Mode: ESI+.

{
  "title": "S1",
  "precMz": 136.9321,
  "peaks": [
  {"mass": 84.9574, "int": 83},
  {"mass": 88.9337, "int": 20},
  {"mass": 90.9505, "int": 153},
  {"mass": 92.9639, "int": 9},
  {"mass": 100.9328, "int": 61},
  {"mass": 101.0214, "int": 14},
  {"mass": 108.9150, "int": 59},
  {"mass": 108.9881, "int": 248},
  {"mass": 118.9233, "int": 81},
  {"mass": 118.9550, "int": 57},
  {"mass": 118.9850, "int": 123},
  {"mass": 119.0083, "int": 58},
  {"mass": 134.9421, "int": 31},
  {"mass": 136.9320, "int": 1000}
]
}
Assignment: Likely inorganic or metal-containing ion. This scan alone may not settle the call. (p = 0.78). Eluted at 1174 s.

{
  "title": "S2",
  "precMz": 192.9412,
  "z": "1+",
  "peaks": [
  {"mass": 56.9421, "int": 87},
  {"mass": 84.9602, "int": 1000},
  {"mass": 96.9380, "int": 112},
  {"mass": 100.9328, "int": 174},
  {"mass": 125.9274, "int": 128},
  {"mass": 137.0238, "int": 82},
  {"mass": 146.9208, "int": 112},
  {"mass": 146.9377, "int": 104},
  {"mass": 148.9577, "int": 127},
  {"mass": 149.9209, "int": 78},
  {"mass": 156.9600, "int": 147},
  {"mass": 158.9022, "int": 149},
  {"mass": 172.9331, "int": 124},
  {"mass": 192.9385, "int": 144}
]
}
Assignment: Likely inorganic or metal-containing ion. (p = 0.65). Eluted at 1176 s.

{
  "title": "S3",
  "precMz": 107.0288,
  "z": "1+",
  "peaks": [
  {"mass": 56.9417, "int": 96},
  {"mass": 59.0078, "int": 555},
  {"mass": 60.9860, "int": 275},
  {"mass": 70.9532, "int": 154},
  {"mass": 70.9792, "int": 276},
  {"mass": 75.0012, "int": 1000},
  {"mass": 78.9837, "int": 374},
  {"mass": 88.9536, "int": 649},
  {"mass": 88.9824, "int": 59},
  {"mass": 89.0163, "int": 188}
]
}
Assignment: Precursor loses CH4O to 75.0012, C2H6O to 60.9860. No formula scored well. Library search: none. Eluted at 1177 s.

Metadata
Organism: Mus musculus
Instrument: 6545 Q-TOF LC/MS
Run details: extract: chloroform-methanol-water (1:3:1); treatment: ARDS, sham treatment; material: bronchoalveolar lavage fluid; health: ARDS; latitude and longitude as deposited: 40.00 N, 83.02 W
Title: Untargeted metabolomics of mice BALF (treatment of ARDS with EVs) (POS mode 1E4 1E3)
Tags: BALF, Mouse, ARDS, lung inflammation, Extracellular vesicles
